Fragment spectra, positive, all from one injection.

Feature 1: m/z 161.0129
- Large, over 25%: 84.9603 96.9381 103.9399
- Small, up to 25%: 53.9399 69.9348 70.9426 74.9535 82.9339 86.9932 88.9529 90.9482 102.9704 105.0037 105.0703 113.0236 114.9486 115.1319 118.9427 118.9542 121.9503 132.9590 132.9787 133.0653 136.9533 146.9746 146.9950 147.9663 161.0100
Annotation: Reads as inorganic or metal-containing ion. The spectrum may be mixed. Elutes at 4.7 min. Energy setting: 40.

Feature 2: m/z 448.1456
- Large, over 25%: 106.0290 [C6H4NO+] 124.0395 [C6H6NO2+] 214.1111 259.1189 [C12H19O6+ (C6H7NO6 lost)] 268.0821 [C12H14NO6+ (C6H12O6 lost)] 286.0917 302.1251 [C13H20NO7+ (C5H6O5 lost)]
- Small, up to 25%: 85.0287 [C4H5O2+] 111.0554 120.0442 [C7H6NO+] 126.0661 127.0393 [C6H7O3+] 132.0447 [C8H6NO+] 134.0599 [C8H8NO+] 151.0615 [C5H11O5+] 202.0981 214.1471 219.9839 227.0535 230.0934 250.0700 284.1147 [C13H18NO6+ (C5H8O6 lost)] 287.0732 300.9423 300.9849 301.1384 406.1716 448.1399
Annotation: Ion formula probably C18H26NO12+. The spectrum may be mixed. Elutes at 5.0 min. Energy setting: 40.

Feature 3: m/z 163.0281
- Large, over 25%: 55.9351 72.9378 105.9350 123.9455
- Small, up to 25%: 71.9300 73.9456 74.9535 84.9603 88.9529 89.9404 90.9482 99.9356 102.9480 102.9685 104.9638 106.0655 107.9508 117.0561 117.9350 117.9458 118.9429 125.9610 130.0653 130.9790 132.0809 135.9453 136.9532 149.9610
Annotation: Reads as inorganic or metal-containing ion. The spectrum may be mixed. Elutes at 4.7 min. Energy setting: 40.

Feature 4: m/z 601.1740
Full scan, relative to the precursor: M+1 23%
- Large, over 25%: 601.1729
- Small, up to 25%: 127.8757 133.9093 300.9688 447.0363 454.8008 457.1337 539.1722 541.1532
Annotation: Ion formula probably C24H34NaO16+. Elutes at 5.0 min. Energy setting: 40.

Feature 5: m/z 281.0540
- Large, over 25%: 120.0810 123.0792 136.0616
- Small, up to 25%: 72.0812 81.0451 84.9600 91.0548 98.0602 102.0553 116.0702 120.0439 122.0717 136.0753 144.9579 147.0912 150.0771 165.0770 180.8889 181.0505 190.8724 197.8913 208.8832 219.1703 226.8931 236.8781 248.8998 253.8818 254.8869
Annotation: Ion formula probably C10H14KN2O5+. Another ion of the same compound would help confirm this. The spectrum may be mixed. Elutes at 4.9 min. Energy setting: 40.

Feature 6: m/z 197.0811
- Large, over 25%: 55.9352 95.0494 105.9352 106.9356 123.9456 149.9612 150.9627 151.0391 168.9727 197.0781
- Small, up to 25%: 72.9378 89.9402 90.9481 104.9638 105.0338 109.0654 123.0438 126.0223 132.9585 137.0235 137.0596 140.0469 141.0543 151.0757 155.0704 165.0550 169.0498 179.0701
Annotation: Precursor loses C2H2O to 155.0704, CH2O2 to 151.0757, C2H6O to 151.0391, C2H4O2 to 137.0596. Fragments with one fitting formula: 109.0654 C7H9O+, 95.0494 C6H7O+. The spectrum may be mixed. Elutes at 4.7 min. Energy setting: 40.

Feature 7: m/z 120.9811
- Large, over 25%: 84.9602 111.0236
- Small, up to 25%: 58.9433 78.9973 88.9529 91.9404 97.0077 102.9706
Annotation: Probably not a sample metabolite as such: calcium adduct ion, CaC2H4NONa+. The spectrum may be mixed. Elutes at 4.6 min. Energy setting: 40.

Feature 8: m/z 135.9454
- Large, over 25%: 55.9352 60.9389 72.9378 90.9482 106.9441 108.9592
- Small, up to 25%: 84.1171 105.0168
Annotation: Reads as inorganic or metal-containing ion. The spectrum may be mixed. Elutes at 4.6 min. Energy setting: 40.

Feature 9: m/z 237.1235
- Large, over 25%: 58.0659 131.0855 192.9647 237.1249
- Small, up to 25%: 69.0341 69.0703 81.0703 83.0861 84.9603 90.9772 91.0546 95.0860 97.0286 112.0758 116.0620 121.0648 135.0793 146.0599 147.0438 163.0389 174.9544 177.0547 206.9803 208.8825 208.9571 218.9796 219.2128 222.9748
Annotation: Fragments with one fitting formula: 131.0855 C10H11+, 112.0758 C6H10NO+, 97.0286 C5H5O2+, 95.0860 C7H11+, 91.0546 C7H7+, 83.0861 C6H11+, 81.0703 C6H9+, 69.0703 C5H9+, 69.0341 C4H5O+, 58.0659 C3H8N+. The spectrum may be mixed. Elutes at 4.7 min. Energy setting: 40.

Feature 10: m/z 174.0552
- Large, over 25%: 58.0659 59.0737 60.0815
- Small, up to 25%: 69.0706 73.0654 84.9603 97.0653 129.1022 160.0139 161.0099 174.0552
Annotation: Fragments with one fitting formula: 60.0815 C3H10N+. The spectrum may be mixed. Elutes at 4.7 min. Energy setting: 40.

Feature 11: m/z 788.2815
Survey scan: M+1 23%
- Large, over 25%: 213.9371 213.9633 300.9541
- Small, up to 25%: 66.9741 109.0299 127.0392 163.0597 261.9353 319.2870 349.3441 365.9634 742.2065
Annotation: Ion formula probably C31H50NO22+. Another ion of the same compound would help confirm this. Much of the strong signal is not assigned to this ion. Elutes at 4.9 min. Energy setting: 40.

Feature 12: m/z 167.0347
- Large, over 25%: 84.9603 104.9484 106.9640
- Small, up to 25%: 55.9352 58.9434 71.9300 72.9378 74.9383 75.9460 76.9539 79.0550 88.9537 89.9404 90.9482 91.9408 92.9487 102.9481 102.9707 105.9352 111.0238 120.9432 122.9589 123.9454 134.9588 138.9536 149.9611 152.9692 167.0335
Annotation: Reads as inorganic or metal-containing ion. The spectrum may be mixed. Elutes at 4.7 min. Energy setting: 40.

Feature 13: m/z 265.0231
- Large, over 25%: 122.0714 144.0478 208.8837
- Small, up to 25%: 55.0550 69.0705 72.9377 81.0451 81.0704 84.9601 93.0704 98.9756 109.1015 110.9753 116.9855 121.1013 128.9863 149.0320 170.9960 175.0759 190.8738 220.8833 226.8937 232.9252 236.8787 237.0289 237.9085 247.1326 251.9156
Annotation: Fragments with one fitting formula: 81.0451 C4H5N2+, 55.0550 C4H7+. The spectrum may be mixed. Elutes at 4.6 min. Energy setting: 40.

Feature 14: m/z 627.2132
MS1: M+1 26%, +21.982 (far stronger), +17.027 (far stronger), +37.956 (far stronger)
- Large, over 25%: 85.0288 [C4H5O2+] 109.0286 [C6H5O2+] 140.0461 145.0498 [C6H9O4+] 163.0601 [C6H11O5+] 267.0881 [C13H15O6+] 300.9601 491.4626
Annotation: C25H39O18+; most likely C25H38O18 as [M+H]+. No structure assigned. Elutes at 4.8 min. Energy setting: 40.
Ranked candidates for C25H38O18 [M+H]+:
COc1cc(OC2OC(COC3OC(COC4OC(CO)C(O)C(O)C4O)C(O)C(O)C3O)C(O)C(O)C2O)ccc1O: 0.12
COc1cc(O)ccc1OC1OC(COC2OC(COC3OC(CO)C(O)C(O)C3O)C(O)C(O)C2O)C(O)C(O)C1O: 0.04
something else: 0.84

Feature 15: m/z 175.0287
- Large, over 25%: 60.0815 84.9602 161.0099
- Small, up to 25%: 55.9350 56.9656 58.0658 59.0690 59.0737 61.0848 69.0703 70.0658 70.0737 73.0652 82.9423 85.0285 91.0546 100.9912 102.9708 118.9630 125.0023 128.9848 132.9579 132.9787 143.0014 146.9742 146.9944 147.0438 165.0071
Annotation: Reads as inorganic or metal-containing ion. A better scan would help confirm this. The spectrum may be mixed. Elutes at 4.7 min. Energy setting: 40.

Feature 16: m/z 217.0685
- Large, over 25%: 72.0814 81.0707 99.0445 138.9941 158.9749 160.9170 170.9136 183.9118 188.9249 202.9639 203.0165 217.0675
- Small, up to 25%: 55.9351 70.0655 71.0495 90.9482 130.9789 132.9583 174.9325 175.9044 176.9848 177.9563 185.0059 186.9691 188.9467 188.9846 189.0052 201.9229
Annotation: Fragments with one fitting formula: 71.0495 C4H7O+, 70.0655 C4H8N+. The spectrum may be mixed. Elutes at 4.6 min. Energy setting: 40.

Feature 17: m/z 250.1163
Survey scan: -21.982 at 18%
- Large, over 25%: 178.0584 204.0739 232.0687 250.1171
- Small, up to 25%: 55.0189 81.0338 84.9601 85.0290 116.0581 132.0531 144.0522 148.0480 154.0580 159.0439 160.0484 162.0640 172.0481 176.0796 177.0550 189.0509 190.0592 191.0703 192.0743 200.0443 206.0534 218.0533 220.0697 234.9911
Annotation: Precursor loses C2H6O to 204.0739. Fragments with one fitting formula: 85.0290 C4H5O2+, 81.0338 C5H5O+. Elutes at 4.7 min. Energy setting: 40.

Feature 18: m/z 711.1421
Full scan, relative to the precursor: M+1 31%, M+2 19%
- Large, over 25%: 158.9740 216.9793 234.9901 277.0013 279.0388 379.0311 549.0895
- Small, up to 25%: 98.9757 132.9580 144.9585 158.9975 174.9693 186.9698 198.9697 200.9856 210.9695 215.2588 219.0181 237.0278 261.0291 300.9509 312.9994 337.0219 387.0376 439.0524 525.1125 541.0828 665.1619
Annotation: Precursor loses C6H10O5 to 549.0895, C12H20O10 to 387.0376. Elutes at 4.8 min. Energy setting: 40.

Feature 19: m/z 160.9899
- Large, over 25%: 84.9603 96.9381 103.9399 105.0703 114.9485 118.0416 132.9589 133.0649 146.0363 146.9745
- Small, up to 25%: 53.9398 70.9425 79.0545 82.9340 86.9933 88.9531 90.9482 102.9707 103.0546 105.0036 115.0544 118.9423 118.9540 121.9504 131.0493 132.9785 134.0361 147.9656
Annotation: Reads as inorganic or metal-containing ion. The spectrum may be mixed. Elutes at 4.8 min. Energy setting: 40.

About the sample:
Species: Triticum aestivum
Instrument: Thermo Q Exactive HF-X Orbitrap
Sample metadata: extract: 80% methanol; strain: Zhengmai 7698; material: grain; method: positive polarity, C18; sample source: wheat grains; chromatography: Reversed phase; Thermo Hypersil GOLD C18 (100 x 2.1mm, 1.9um)
Study: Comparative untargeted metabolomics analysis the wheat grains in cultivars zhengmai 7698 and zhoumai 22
